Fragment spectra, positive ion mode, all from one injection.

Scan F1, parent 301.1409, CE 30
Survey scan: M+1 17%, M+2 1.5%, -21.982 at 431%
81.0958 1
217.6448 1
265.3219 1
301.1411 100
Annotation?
The ion is C16H22NaO4+. Another ion of the same compound would help confirm this. Elutes at 7.1 min.

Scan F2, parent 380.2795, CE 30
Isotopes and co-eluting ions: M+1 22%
85.1012 15 C6H13+
102.1278 100 C6H16N+
Best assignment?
Ion formula probably C22H38NO4+. Confidence 0.74. Elutes at 7.2 min.

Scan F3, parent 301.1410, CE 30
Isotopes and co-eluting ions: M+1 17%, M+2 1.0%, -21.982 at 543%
218.9680 1
245.0775 1 C12H14NaO4+ (C4H8 lost)
301.1414 100 precursor
Which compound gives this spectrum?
The ion is C16H22NaO4+. Class: Benzene and substituted derivatives. Another ion of the same compound would help confirm this. Confidence 0.98. Elutes at 7.2 min.

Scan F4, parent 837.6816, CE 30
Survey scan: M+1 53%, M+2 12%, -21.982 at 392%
71.0730 3
86.0964 33 C5H12N+
93.0704 3
146.9815 29 C2H5NaO4P+
614.6236 4
654.6150 96 C42H81NNaO2+ (C5H14NO4P lost)
778.6074 100 C44H86NNaO6P+ (C3H9N lost)
837.6805 90 precursor
Best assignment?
Likely the lipid SM 42:1;O2 (C47H95N2O6P, [M+Na]+). Confidence 0.84. Elutes at 7.2 min.

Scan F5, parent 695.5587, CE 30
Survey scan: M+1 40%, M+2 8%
173.8801 1
173.8987 1
341.3060 1
355.2602 1 C22H36NaO2+
389.3052 1 C25H41O3+
411.2870 1 C25H40NaO3+
695.5580 100 precursor
Identity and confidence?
Ion formula probably C43H76NaO5+. Elutes at 7.3 min.

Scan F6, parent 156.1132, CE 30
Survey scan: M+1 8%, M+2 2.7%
84.0807 15 C5H10N+ (C2H4N2O lost)
111.0916 100 C6H11N2+ (CH3NO lost)
112.0756 6 C6H10NO+ (CH4N2 lost)
156.1131 16 precursor
Best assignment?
C7H14N3O+; most likely C7H13N3O as [M+H]+. No structure assigned. Class: Carboxylic acids and derivatives. Confidence 0.71. Elutes at 7.3 min.

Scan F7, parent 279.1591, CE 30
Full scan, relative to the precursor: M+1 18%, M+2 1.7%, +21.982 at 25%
149.0233 100 C8H5O3+ (C8H18O lost)
What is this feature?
[M+H]+ of C16H22O4; a weak lead is Dibutyl phthalate, CCCCOC(=O)c1ccccc1C(=O)OCCCC or something close to it. Class: Benzene and substituted derivatives. Confidence 0.62. Elutes at 7.3 min.
Structure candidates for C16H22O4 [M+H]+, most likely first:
  Dibutyl phthalate, CCCCOC(=O)c1ccccc1C(=O)OCCCC, p=0.44
  Diisobutyl phthalate, CC(C)COC(=O)c1ccccc1C(=O)OCC(C)C, p=0.06
  Octyl hydrogen phthalate, CCCCCCCCOC(=O)c1ccccc1C(=O)O, p=0.05
  not listed, p=0.45

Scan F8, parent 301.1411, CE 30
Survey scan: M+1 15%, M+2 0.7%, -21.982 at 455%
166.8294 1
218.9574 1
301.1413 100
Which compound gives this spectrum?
The ion is C16H22NaO4+. Another ion of the same compound would help confirm this. Elutes at 7.3 min.

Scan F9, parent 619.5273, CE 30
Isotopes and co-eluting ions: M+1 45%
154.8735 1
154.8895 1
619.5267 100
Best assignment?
The ion is C37H72NaO5+. Another ion of the same compound would help confirm this. Elutes at 7.3 min.

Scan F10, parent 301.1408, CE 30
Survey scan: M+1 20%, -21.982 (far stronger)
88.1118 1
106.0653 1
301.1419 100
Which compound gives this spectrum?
The ion is C16H22NaO4+. Another ion of the same compound would help confirm this. Elutes at 7.4 min.

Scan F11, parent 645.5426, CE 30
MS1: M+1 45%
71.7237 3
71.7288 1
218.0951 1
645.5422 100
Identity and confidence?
The ion is C39H74NaO5+. Another ion of the same compound would help confirm this. Elutes at 7.4 min.

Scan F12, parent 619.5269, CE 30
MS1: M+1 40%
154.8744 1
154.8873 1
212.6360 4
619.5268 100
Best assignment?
The ion is C37H72NaO5+. Another ion of the same compound would help confirm this. Elutes at 7.4 min.

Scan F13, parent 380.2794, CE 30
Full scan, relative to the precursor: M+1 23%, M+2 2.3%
85.1012 13 C6H13+
102.1277 100 C6H16N+
214.7408 3
What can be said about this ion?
Ion formula probably C22H38NO4+. Confidence 0.82. Elutes at 7.4 min.

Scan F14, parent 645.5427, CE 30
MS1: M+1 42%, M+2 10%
214.1774 1
339.2892 1 C21H39O3+
341.3050 1 C21H41O3+
361.2713 1 C21H38NaO3+
645.5421 100 precursor
Annotation?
C39H74NaO5+; most likely C39H74O5 as [M+Na]+. No structure assigned. Class: Glycerolipids. Confidence 0.96. Elutes at 7.4 min.

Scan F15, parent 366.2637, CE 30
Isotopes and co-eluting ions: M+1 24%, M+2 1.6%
71.0856 5 C5H11+
88.1121 100 C5H14N+
Identity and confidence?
Ion formula probably C21H36NO4+. Confidence 0.74. Elutes at 7.4 min.

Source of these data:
Species: Homo sapiens
MS platform: Thermo Q Exactive HF hybrid Orbitrap
Material: iPSC-derived cardiomyocytes
Genotype: HADHA mutant
Time: 12 days
Mass range: lowmz
Method: reversed phase C18, positive mode
Treatment: fatty acid supplementation
Study: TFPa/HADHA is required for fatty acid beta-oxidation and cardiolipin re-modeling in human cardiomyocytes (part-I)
